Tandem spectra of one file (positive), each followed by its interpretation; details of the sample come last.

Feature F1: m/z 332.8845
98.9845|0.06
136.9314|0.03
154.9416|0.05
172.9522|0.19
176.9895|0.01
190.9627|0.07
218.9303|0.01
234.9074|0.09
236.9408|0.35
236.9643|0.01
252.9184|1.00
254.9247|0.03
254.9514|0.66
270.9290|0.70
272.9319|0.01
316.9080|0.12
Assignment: Likely inorganic or metal-containing ion. Eluted at 147 s.

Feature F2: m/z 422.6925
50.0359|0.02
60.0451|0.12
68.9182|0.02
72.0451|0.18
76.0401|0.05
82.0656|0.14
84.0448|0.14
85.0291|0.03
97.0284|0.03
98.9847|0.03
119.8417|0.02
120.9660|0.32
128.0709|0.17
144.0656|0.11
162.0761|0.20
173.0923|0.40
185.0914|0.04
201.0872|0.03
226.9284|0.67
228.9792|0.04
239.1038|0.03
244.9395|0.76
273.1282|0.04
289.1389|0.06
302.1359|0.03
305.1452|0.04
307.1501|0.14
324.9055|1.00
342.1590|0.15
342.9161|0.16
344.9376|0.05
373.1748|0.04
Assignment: Fragments with one fitting formula: 173.0923 C7H13N2O3+, 144.0656 C6H10NO3+, 128.0709 C6H10NO2+, 84.0448 C4H6NO+, 82.0656 C5H8N+. Formula: undetermined. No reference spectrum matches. Eluted at 147 s.

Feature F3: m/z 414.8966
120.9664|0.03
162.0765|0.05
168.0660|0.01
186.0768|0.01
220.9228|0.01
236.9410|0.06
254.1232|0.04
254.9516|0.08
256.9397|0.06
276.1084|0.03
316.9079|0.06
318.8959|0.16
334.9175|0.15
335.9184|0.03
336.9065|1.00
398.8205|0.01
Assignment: Likely inorganic or metal-containing ion. Eluted at 148 s.

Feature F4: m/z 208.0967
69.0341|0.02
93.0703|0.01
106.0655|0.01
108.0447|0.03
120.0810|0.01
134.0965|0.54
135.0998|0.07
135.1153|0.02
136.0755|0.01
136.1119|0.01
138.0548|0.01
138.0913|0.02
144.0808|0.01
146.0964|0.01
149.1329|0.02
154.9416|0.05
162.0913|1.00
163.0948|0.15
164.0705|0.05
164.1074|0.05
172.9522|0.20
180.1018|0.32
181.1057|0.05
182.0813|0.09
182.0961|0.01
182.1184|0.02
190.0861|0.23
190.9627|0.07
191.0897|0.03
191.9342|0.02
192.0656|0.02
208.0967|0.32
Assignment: C11H14NO3+; most likely C11H13NO3 as [M+H]+. No structure assigned. Eluted at 148 s.
Assigned peaks: 134.0965 C9H12N+ loss of C2H2O3 | 162.0913 C10H12NO+ loss of CH2O2 | 164.0705 C9H10NO2+ loss of C2H4O | 164.1074 C10H14NO+ loss of CO2 | 180.1018 C10H14NO2+ loss of CO | 182.0813 C9H12NO3+ loss of C2H2 | 190.0861 C11H12NO2+ loss of H2O | 208.0967 C11H14NO3+ precursor

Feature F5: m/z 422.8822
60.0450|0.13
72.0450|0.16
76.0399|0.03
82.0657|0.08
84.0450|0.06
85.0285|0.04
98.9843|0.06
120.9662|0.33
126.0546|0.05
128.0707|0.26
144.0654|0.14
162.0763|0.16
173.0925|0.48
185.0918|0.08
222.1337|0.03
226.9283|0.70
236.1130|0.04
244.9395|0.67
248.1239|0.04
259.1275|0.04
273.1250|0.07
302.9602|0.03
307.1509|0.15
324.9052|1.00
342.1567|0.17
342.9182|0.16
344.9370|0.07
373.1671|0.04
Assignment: Likely inorganic or metal-containing ion. Eluted at 150 s.

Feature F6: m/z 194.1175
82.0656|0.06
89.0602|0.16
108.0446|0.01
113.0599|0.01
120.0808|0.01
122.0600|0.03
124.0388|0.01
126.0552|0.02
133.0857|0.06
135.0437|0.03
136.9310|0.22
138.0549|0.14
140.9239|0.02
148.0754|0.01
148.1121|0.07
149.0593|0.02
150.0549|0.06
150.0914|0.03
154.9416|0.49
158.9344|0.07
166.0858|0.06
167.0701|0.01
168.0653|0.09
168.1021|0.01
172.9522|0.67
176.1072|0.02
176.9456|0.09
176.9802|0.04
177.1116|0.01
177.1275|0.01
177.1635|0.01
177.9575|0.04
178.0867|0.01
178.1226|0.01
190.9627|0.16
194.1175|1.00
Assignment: C11H16NO2+; most likely C11H15NO2 as [M+H]+. No structure assigned. Much of the strong signal is not assigned to this ion. Eluted at 152 s.

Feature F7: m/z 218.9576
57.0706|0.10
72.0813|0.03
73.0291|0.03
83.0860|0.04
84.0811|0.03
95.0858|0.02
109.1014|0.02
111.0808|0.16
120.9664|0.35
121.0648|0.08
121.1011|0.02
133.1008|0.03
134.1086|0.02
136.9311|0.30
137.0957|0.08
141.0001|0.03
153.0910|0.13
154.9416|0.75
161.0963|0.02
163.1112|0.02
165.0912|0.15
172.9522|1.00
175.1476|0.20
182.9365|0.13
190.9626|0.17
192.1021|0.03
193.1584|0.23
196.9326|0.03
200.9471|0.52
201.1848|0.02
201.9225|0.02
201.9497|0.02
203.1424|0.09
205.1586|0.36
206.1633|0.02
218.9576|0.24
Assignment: Losses from the precursor: H2O to 200.9471, CO to 190.9626, 2 H2O to 182.9365, CH2O2 + H2O to 154.9416. Formula: undetermined. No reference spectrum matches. Eluted at 153 s.

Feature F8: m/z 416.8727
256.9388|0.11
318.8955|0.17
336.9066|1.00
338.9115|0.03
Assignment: Likely inorganic or metal-containing ion. Eluted at 155 s.

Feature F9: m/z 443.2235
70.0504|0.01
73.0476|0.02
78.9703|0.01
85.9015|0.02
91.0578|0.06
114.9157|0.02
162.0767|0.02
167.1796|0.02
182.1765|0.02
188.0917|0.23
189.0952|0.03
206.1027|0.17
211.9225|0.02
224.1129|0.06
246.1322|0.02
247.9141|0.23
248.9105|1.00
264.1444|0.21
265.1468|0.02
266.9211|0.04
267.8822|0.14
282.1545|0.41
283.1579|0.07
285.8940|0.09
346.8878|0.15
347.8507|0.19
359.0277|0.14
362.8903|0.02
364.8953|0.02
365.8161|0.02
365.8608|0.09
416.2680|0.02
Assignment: Probably not a sample metabolite as such: magnesium adduct ion, MgC16H37NO11+. Eluted at 160 s.

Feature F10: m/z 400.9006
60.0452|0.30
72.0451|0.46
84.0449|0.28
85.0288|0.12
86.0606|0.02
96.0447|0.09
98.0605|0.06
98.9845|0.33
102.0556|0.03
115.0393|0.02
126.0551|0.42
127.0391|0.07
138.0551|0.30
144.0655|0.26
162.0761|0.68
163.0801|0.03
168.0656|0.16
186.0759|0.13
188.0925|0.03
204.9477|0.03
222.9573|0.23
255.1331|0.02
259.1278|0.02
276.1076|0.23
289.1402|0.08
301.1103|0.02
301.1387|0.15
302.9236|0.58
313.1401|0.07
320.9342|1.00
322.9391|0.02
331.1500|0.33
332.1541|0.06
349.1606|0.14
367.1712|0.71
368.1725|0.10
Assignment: Likely inorganic or metal-containing ion. A better scan would help confirm this. Eluted at 161 s.

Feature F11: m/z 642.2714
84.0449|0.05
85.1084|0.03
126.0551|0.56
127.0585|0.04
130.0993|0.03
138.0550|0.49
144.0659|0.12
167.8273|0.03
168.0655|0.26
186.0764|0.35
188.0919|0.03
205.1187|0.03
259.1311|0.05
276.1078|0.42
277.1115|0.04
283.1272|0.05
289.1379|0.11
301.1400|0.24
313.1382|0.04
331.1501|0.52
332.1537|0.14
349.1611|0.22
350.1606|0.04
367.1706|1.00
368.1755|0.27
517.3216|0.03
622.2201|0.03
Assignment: Fragments with one fitting formula: 168.0655 C8H10NO3+, 144.0659 C6H10NO3+, 138.0550 C7H8NO2+, 126.0551 C6H8NO2+, 84.0449 C4H6NO+. Formula: undetermined. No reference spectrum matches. Eluted at 161 s.

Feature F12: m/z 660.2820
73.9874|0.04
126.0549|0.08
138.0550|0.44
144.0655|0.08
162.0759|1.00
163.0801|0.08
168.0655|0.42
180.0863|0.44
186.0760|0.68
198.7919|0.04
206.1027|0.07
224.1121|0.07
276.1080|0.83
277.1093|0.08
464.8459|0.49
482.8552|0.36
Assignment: Fragments with one fitting formula: 168.0655 C8H10NO3+, 144.0655 C6H10NO3+, 138.0550 C7H8NO2+, 126.0549 C6H8NO2+. Formula: undetermined. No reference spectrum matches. Eluted at 162 s.

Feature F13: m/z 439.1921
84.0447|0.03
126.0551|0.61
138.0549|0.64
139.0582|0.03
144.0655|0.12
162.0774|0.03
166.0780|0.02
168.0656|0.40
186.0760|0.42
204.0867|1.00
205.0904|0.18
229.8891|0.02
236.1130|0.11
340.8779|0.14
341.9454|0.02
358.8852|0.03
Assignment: Fragments with one fitting formula: 168.0656 C8H10NO3+, 144.0655 C6H10NO3+, 138.0549 C7H8NO2+, 126.0551 C6H8NO2+. Formula: undetermined. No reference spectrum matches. Eluted at 163 s.

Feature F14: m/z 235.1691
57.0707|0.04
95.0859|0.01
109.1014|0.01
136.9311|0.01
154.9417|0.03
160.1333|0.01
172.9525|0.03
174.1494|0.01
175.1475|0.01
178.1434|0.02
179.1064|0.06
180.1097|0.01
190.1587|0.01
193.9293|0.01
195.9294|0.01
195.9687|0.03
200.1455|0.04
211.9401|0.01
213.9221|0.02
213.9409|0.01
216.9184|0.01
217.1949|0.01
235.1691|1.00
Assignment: Losses from the precursor: C4H8 to 179.1064. Fragments with one fitting formula: 109.1014 C8H13+, 95.0859 C7H11+. Formula: undetermined. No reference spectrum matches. Eluted at 164 s.

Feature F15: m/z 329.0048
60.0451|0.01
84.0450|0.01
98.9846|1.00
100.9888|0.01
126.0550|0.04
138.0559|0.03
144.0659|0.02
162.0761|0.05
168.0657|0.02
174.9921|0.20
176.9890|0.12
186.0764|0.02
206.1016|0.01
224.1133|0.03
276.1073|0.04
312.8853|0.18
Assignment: [M+K]+ of C10H14N2O4S2; a weak lead is sultiame, NS(=O)(=O)c1ccc(N2CCCCS2(=O)=O)cc1 or something close to it. Eluted at 165 s.
Possible structures for C10H14N2O4S2 [M+K]+ (probability): sultiame, NS(=O)(=O)c1ccc(N2CCCCS2(=O)=O)cc1 29% | other 71%
Assigned peaks: 98.9846 C2H4KO2+ | 126.0550 C6H8NO2+ | 162.0761 C6H12NO4+ | 176.9890 C6H6KN2S+

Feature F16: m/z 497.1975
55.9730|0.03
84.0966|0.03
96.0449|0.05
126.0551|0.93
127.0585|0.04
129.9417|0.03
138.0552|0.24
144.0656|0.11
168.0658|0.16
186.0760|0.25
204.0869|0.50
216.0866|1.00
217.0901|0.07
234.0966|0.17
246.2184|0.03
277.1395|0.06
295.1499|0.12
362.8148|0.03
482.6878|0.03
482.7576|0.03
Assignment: Fragments with one fitting formula: 168.0658 C8H10NO3+, 144.0656 C6H10NO3+, 138.0552 C7H8NO2+, 126.0551 C6H8NO2+, 96.0449 C5H6NO+. Formula: undetermined. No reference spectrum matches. Eluted at 167 s.

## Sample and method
Species: Clostridium difficile
Instrument: UHPLC dionex 3000- qExactive Focus
Run details: material: peptidoglycan muropeptides from vegetative cells; strain: 630Δerm; medium: sporulation medium; time: 6 h exponential growth
Project: 2020 LCMS CdifficilePGs deacetylation
Tags: N-deacetylase, Lysozyme, peptidoglycan
